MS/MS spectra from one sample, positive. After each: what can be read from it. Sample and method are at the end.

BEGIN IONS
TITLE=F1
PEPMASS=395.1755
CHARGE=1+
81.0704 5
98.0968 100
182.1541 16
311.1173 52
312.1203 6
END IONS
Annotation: By mass alone: 98.0968 C6H12N+. RT = 8.8 min

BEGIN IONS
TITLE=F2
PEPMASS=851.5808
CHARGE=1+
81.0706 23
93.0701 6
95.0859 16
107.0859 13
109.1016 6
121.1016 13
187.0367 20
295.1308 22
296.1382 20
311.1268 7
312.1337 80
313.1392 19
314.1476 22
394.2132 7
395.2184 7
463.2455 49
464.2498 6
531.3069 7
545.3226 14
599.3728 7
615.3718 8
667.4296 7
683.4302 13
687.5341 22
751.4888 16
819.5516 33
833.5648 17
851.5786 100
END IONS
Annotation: By mass alone: 109.1016 C8H13+, 107.0859 C8H11+, 95.0859 C7H11+, 93.0701 C7H9+. RT = 8.8 min

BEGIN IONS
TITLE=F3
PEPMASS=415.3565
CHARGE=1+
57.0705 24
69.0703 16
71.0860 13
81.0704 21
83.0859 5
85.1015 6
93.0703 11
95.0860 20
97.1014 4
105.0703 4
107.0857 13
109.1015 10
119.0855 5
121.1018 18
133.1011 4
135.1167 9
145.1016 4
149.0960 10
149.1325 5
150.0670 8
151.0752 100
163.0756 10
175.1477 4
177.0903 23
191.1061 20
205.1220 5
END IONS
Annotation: By mass alone: 149.0960 C10H13O+, 135.1167 C10H15+, 109.1015 C8H13+, 107.0857 C8H11+, 95.0860 C7H11+, 93.0703 C7H9+, 85.1015 C6H13+, 81.0704 C6H9+, 71.0860 C5H11+, 69.0703 C5H9+. RT = 8.9 min

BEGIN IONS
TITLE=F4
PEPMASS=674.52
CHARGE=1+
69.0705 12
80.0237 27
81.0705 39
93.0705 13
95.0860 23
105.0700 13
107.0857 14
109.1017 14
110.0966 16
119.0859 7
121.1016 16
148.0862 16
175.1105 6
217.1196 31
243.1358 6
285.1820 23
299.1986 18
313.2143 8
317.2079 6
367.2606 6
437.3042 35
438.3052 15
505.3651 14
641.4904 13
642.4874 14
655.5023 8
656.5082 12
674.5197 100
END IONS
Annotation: By mass alone: 119.0859 C9H11+, 110.0966 C7H12N+, 109.1017 C8H13+, 107.0857 C8H11+, 105.0700 C8H9+, 95.0860 C7H11+, 93.0705 C7H9+, 81.0705 C6H9+, 69.0705 C5H9+. RT = 8.7 min

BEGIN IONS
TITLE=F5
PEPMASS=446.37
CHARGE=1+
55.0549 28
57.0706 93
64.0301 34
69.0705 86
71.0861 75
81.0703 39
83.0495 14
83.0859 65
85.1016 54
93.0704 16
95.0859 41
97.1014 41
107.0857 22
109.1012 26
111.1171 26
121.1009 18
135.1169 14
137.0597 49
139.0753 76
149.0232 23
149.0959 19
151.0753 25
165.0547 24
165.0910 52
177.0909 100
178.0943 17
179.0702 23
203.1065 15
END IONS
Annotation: Best ion formula, uncertain: C29H49O3+. What was isolated is the M+1 isotope of that ion. RT = 8.9 min

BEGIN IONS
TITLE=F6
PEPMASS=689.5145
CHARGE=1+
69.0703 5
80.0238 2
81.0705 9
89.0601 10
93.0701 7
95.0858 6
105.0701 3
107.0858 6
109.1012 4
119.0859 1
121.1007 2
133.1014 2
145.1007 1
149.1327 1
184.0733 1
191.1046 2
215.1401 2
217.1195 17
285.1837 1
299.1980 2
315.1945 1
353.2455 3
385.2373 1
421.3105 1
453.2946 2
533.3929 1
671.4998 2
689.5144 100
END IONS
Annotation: By mass alone: 149.1327 C11H17+, 133.1014 C10H13+, 119.0859 C9H11+, 109.1012 C8H13+, 107.0858 C8H11+, 105.0701 C8H9+, 95.0858 C7H11+, 93.0701 C7H9+, 89.0601 C4H9O2+, 81.0705 C6H9+, 69.0703 C5H9+. Often a marker: 89.0601 (polyethylene glycol unit); isomers are possible. RT = 8.7 min

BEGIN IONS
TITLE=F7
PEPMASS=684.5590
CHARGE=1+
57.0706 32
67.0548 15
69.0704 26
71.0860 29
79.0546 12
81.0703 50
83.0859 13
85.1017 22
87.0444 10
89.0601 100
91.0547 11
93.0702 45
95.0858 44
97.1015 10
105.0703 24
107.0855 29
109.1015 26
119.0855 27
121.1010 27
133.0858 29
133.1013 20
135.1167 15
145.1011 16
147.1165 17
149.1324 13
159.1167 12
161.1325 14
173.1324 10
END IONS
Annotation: By mass alone: 173.1324 C13H17+, 161.1325 C12H17+, 159.1167 C12H15+, 149.1324 C11H17+, 147.1165 C11H15+, 145.1011 C11H13+, 135.1167 C10H15+, 133.1013 C10H13+, 133.0858 C6H13O3+, 119.0855 C9H11+, 109.1015 C8H13+, 107.0855 C8H11+, 105.0703 C8H9+, 97.1015 C7H13+, 95.0858 C7H11+, 93.0702 C7H9+, 91.0547 C7H7+, 89.0601 C4H9O2+, 87.0444 C4H7O2+, 85.1017 C6H13+, 83.0859 C6H11+, 81.0703 C6H9+, 79.0546 C6H7+, 71.0860 C5H11+, 69.0704 C5H9+, 67.0548 C5H7+. Often a marker: 133.0858 (polyethylene glycol unit), 89.0601 (polyethylene glycol unit); isomers are possible. RT = 8.7 min

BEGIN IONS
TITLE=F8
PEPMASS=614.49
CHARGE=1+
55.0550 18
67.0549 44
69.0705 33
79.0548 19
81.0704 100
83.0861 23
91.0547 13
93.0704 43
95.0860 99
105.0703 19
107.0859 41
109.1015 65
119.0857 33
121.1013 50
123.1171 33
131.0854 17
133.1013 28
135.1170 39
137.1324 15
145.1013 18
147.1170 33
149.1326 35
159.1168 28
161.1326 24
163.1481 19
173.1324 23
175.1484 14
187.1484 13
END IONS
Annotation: By mass alone: 173.1324 C13H17+, 163.1481 C12H19+, 161.1326 C12H17+, 159.1168 C12H15+, 149.1326 C11H17+, 147.1170 C11H15+, 145.1013 C11H13+, 137.1324 C10H17+, 135.1170 C10H15+, 133.1013 C10H13+, 131.0854 C10H11+, 123.1171 C9H15+, 119.0857 C9H11+, 109.1015 C8H13+, 107.0859 C8H11+, 105.0703 C8H9+, 95.0860 C7H11+, 93.0704 C7H9+, 91.0547 C7H7+, 83.0861 C6H11+, 81.0704 C6H9+, 79.0548 C6H7+. RT = 8.7 min

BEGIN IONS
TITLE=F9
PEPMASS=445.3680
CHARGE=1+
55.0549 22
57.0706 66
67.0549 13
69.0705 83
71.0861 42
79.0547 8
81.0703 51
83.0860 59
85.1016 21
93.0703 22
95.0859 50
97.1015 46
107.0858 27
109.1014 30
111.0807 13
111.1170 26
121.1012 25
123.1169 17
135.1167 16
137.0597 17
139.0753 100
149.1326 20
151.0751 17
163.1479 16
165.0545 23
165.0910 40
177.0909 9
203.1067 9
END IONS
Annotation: By mass alone: 163.1479 C12H19+, 149.1326 C11H17+, 135.1167 C10H15+, 123.1169 C9H15+, 111.1170 C8H15+, 111.0807 C7H11O+, 109.1014 C8H13+, 107.0858 C8H11+, 97.1015 C7H13+, 95.0859 C7H11+, 93.0703 C7H9+, 85.1016 C6H13+, 83.0860 C6H11+, 81.0703 C6H9+, 79.0547 C6H7+, 71.0861 C5H11+, 69.0705 C5H9+. RT = 8.7 min

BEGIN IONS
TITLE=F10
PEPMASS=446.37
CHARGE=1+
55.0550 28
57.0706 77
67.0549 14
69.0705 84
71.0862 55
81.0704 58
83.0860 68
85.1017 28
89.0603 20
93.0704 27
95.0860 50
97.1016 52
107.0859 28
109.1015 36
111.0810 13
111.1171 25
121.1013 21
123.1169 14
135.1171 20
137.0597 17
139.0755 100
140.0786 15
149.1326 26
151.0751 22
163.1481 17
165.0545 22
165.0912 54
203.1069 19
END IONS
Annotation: Best ion formula, uncertain: C29H49O3+. What was isolated is the M+1 isotope of that ion. RT = 8.7 min

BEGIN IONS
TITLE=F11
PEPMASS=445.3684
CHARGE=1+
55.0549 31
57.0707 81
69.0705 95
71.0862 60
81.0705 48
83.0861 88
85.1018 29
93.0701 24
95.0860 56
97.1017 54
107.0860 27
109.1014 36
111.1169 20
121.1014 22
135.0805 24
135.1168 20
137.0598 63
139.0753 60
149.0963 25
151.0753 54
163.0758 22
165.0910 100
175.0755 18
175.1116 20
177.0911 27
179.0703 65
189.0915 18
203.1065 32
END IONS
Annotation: By mass alone: 149.0963 C10H13O+, 135.1168 C10H15+, 135.0805 C9H11O+, 111.1169 C8H15+, 109.1014 C8H13+, 107.0860 C8H11+, 97.1017 C7H13+, 95.0860 C7H11+, 93.0701 C7H9+, 85.1018 C6H13+, 83.0861 C6H11+, 81.0705 C6H9+, 71.0862 C5H11+. RT = 8.8 min

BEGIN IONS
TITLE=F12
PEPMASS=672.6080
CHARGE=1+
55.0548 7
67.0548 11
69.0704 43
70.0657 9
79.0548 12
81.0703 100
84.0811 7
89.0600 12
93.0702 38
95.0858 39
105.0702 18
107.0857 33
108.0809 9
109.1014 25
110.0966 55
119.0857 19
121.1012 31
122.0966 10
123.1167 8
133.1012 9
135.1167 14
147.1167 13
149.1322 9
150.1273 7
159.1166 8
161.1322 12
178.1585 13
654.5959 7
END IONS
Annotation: By mass alone: 161.1322 C12H17+, 159.1166 C12H15+, 150.1273 C10H16N+, 149.1322 C11H17+, 147.1167 C11H15+, 135.1167 C10H15+, 133.1012 C10H13+, 123.1167 C9H15+, 122.0966 C8H12N+, 119.0857 C9H11+, 110.0966 C7H12N+, 109.1014 C8H13+, 108.0809 C7H10N+, 107.0857 C8H11+, 105.0702 C8H9+, 95.0858 C7H11+, 93.0702 C7H9+, 89.0600 C4H9O2+, 84.0811 C5H10N+, 81.0703 C6H9+, 79.0548 C6H7+, 70.0657 C4H8N+, 69.0704 C5H9+, 67.0548 C5H7+, 55.0548 C4H7+. RT = 8.9 min

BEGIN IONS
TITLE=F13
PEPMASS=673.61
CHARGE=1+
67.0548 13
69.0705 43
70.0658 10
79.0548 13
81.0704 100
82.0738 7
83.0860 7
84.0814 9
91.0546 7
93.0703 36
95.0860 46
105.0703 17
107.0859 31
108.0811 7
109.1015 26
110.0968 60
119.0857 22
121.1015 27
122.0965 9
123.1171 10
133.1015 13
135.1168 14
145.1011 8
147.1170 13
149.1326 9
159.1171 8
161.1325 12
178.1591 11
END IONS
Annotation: By mass alone: 161.1325 C12H17+, 159.1171 C12H15+, 149.1326 C11H17+, 147.1170 C11H15+, 145.1011 C11H13+, 135.1168 C10H15+, 133.1015 C10H13+, 123.1171 C9H15+, 122.0965 C8H12N+, 119.0857 C9H11+, 110.0968 C7H12N+, 109.1015 C8H13+, 108.0811 C7H10N+, 107.0859 C8H11+, 105.0703 C8H9+, 95.0860 C7H11+, 93.0703 C7H9+, 91.0546 C7H7+, 84.0814 C5H10N+, 83.0860 C6H11+, 81.0704 C6H9+, 79.0548 C6H7+, 70.0658 C4H8N+, 67.0548 C5H7+. RT = 8.8 min

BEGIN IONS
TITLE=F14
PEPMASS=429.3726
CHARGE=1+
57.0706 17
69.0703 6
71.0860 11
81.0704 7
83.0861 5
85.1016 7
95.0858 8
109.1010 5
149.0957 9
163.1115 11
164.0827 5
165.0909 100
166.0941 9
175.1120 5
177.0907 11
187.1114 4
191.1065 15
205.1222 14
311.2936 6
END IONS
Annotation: By mass alone: 163.1115 C11H15O+, 109.1010 C8H13+, 95.0858 C7H11+, 85.1016 C6H13+, 83.0861 C6H11+, 81.0704 C6H9+, 71.0860 C5H11+, 69.0703 C5H9+. RT = 8.9 min

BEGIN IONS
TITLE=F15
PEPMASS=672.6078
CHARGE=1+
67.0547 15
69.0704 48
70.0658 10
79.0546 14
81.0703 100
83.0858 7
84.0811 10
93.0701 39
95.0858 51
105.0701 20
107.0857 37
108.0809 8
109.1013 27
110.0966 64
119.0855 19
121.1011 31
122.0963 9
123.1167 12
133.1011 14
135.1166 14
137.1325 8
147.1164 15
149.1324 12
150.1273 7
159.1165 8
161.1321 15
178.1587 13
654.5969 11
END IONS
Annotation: By mass alone: 161.1321 C12H17+, 159.1165 C12H15+, 150.1273 C10H16N+, 149.1324 C11H17+, 147.1164 C11H15+, 137.1325 C10H17+, 135.1166 C10H15+, 133.1011 C10H13+, 123.1167 C9H15+, 122.0963 C8H12N+, 119.0855 C9H11+, 110.0966 C7H12N+, 109.1013 C8H13+, 108.0809 C7H10N+, 107.0857 C8H11+, 105.0701 C8H9+, 95.0858 C7H11+, 93.0701 C7H9+, 84.0811 C5H10N+, 83.0858 C6H11+, 81.0703 C6H9+, 79.0546 C6H7+, 69.0704 C5H9+, 67.0547 C5H7+. RT = 8.8 min

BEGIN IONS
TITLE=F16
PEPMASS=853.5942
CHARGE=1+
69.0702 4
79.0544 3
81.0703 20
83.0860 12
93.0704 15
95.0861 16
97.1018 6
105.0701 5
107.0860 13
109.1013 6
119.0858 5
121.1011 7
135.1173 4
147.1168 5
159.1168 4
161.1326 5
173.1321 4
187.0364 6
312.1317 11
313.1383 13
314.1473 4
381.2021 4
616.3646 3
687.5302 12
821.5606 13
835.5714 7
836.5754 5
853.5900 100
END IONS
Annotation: By mass alone: 173.1321 C13H17+, 161.1326 C12H17+, 159.1168 C12H15+, 147.1168 C11H15+, 135.1173 C10H15+, 119.0858 C9H11+, 109.1013 C8H13+, 107.0860 C8H11+, 105.0701 C8H9+, 97.1018 C7H13+, 95.0861 C7H11+, 93.0704 C7H9+, 83.0860 C6H11+, 81.0703 C6H9+, 79.0544 C6H7+, 69.0702 C5H9+. RT = 8.7 min

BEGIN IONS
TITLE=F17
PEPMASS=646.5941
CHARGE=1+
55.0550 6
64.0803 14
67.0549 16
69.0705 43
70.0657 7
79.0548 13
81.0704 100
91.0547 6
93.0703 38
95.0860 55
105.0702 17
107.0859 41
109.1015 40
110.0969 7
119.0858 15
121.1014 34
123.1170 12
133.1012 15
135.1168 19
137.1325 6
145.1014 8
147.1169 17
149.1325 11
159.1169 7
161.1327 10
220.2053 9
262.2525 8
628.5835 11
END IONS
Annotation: By mass alone: 161.1327 C12H17+, 159.1169 C12H15+, 149.1325 C11H17+, 147.1169 C11H15+, 145.1014 C11H13+, 137.1325 C10H17+, 135.1168 C10H15+, 133.1012 C10H13+, 123.1170 C9H15+, 119.0858 C9H11+, 110.0969 C7H12N+, 109.1015 C8H13+, 107.0859 C8H11+, 105.0702 C8H9+, 95.0860 C7H11+, 93.0703 C7H9+, 91.0547 C7H7+, 81.0704 C6H9+, 79.0548 C6H7+, 70.0657 C4H8N+. RT = 8.8 min

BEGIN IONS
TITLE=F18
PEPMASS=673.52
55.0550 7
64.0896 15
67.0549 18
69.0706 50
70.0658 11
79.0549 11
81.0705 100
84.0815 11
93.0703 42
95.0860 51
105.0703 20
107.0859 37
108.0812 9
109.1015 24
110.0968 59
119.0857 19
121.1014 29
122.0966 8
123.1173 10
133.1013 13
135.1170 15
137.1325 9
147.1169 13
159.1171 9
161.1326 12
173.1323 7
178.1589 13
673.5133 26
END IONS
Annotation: By mass alone: 173.1323 C13H17+, 161.1326 C12H17+, 159.1171 C12H15+, 147.1169 C11H15+, 137.1325 C10H17+, 135.1170 C10H15+, 133.1013 C10H13+, 123.1173 C9H15+, 122.0966 C8H12N+, 119.0857 C9H11+, 110.0968 C7H12N+, 109.1015 C8H13+, 108.0812 C7H10N+, 107.0859 C8H11+, 105.0703 C8H9+, 95.0860 C7H11+, 93.0703 C7H9+, 81.0705 C6H9+. RT = 8.8 min

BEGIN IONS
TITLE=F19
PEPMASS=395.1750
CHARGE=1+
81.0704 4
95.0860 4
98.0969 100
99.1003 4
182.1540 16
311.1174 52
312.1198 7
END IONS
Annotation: By mass alone: 98.0969 C6H12N+. RT = 8.8 min

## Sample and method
Species: Euphorbiaceae
Instrument: Q-Exactive Plus
Preparation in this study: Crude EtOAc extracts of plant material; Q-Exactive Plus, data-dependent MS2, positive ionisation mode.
Method: Q-Exactive Plus, ddMS2, positive mode
Material: plant crude extract
Setting: New Caledonia
Extract: ethyl acetate
Dataset: New Caledonian Euphorbiaceae part1
